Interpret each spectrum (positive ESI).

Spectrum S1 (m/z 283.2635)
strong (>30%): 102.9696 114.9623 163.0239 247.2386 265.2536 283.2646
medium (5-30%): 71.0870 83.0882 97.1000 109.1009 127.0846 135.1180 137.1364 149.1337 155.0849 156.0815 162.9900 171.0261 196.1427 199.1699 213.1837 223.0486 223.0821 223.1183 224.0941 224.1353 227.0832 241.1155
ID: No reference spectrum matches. Formula: undetermined. Precursor loses H2O to 265.2536. Small ions: 109.1009 C8H13+. Elutes at 3.0 min.

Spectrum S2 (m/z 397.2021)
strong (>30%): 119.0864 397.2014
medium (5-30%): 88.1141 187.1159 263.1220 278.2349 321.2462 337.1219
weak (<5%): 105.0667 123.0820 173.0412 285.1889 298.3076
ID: The ion is C24H29O5+. A better scan would help confirm this. Elutes at 3.1 min.

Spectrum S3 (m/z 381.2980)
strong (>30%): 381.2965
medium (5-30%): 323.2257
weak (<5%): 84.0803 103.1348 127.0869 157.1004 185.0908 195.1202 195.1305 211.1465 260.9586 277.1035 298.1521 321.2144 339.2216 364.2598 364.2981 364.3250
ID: The ion is C21H42NaO4+. Another ion of the same compound would help confirm this. Elutes at 3.1 min.

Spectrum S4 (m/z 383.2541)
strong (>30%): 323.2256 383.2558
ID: Best ion formula, uncertain: C20H40KO4+. Another ion of the same compound would help confirm this. Some main peaks are unassigned, so the spectrum may be mixed. Elutes at 3.1 min.

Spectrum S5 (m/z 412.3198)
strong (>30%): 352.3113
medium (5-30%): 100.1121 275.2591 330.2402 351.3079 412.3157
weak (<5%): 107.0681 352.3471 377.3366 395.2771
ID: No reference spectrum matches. Tentative formulas, best first: C27H42NO2+ (score 0.27, explains 36%). Small ions: 100.1121 C6H14N+. Elutes at 3.1 min.

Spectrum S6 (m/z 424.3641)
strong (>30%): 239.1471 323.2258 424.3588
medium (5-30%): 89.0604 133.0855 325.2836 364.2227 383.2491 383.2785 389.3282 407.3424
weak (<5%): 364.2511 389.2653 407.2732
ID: The ion is C22H50NO6+. A better scan would help confirm this. Elutes at 3.1 min.

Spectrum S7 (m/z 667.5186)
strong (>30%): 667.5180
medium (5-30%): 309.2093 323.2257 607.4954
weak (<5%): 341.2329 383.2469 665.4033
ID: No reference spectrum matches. Tentative formulas, best first: C45H67N2O2+ (score 0.11, explains 86%). Elutes at 3.1 min.

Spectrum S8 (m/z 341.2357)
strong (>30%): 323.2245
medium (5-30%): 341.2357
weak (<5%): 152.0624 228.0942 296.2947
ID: Reads as calcium adduct ion (CaC18H37O3+). Confidence 0.53. Elutes at 3.1 min.

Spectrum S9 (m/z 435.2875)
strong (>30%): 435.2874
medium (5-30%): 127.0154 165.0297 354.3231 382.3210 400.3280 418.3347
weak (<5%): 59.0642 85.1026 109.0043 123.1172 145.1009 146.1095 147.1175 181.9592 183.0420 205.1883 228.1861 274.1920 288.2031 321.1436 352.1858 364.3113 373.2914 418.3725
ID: Best ion formula, uncertain: C22H44O6P+. Another ion of the same compound would help confirm this. Elutes at 3.1 min.

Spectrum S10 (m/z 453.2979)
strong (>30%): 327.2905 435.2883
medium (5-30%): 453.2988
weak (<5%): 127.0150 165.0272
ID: C22H46O7P+; most likely C22H45O7P as [M+H]+. No structure assigned. Confidence 0.84. Elutes at 3.1 min.
Peak assignments: 453.2988 = C22H46O7P+ precursor; 435.2883 = C22H44O6P+ (H2O lost); 327.2905 = C20H39O3+; 127.0150 = C2H8O4P+
Structure candidates for C22H45O7P [M+H]+, most likely first: CCCCCCCCCCCCCCCCC(=O)OCC(O)COP(=O)(OC)OC (in silico): 0.15; none of these: 0.85

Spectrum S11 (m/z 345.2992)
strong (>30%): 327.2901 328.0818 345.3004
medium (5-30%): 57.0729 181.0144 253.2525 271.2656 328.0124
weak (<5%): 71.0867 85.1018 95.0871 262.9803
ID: A weak lead: MG 17:0, C20H40O4, [M+H]+. A better scan would help confirm this. Confidence 0.50. Elutes at 3.2 min.
Peak assignments: 345.3004 = C20H41O4+ precursor; 327.2901 = C20H39O3+ (H2O lost); 253.2525 = C17H33O+ (C3H8O3 lost)

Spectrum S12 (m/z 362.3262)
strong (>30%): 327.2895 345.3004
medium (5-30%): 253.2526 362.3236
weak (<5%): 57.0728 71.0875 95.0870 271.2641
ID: Probably MG 17:0, C20H40O4, as [M+NH4]+. Confidence 0.83. Elutes at 3.2 min.
Peak assignments: 362.3236 = C20H44NO4+ precursor; 345.3004 = C20H41O4+ (NH3 lost); 327.2895 = C20H39O3+ (H2O + NH3 lost); 271.2641 = C17H35O2+ (C3H9NO2 lost); 253.2526 = C17H33O+

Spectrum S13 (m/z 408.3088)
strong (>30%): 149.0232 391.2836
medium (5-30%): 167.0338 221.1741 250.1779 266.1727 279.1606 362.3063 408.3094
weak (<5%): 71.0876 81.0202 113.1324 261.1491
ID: C24H42NO4+; most likely C24H38O4 as [M+NH4]+. No structure assigned. Likely class: Benzene and substituted derivatives. Confidence 0.87. Elutes at 3.3 min.
Peak assignments: 408.3094 = C24H42NO4+ precursor; 391.2836 = C24H39O4+ (NH3 lost); 362.3063 = C23H40NO2+ (CH2O2 lost); 279.1606 = C16H23O4+; 221.1741 = C11H25O4+; 167.0338 = C8H7O4+; 149.0232 = C8H5O3+
Structure candidates for C24H38O4 [M+NH4]+, most likely first: Bis(2-ethylhexyl) terephthalate, CCCCC(CC)COC(=O)c1ccc(C(=O)OCC(CC)CCCC)cc1: 0.30; bis(2-ethylhexyl) benzene-1,3-dicarboxylate, CCCCC(CC)COC(=O)c1cccc(C(=O)OCC(CC)CCCC)c1: 0.09; dioctyl benzene-1,4-dicarboxylate, CCCCCCCCOC(=O)c1ccc(C(=O)OCCCCCCCC)cc1: 0.06; bis(6-methylheptyl) benzene-1,3-dicarboxylate, CC(C)CCCCCOC(=O)c1cccc(C(=O)OCCCCCC(C)C)c1: 0.04; dioctyl benzene-1,3-dicarboxylate, CCCCCCCCOC(=O)c1cccc(C(=O)OCCCCCCCC)c1: 0.04; none of these: 0.47

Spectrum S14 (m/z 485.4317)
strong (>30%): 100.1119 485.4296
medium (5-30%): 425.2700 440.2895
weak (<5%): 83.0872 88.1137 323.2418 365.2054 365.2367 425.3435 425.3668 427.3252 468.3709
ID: Best ion formula, uncertain: C28H57N2O4+. A better scan would help confirm this. Confidence 0.71. Elutes at 3.3 min.
Peak assignments: 485.4296 = C28H57N2O4+ precursor; 100.1119 = C6H14N+

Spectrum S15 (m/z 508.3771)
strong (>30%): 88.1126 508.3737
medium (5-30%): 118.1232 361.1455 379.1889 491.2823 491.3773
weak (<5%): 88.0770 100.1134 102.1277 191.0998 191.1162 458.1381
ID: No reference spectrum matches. Tentative formulas, best first: C33H50NO3+ (score 0.43, explains 48%). Small ions: 118.1232 C6H16NO+, 88.1126 C5H14N+. Elutes at 3.3 min.

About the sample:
Organism or sample type: Rattus norvegicus
This injection: material: plasma; method: RP LC-QTOF; strain: low capacity runner (LCR); treatment: untrained control; sex: Male; time: 126 week of age
Study: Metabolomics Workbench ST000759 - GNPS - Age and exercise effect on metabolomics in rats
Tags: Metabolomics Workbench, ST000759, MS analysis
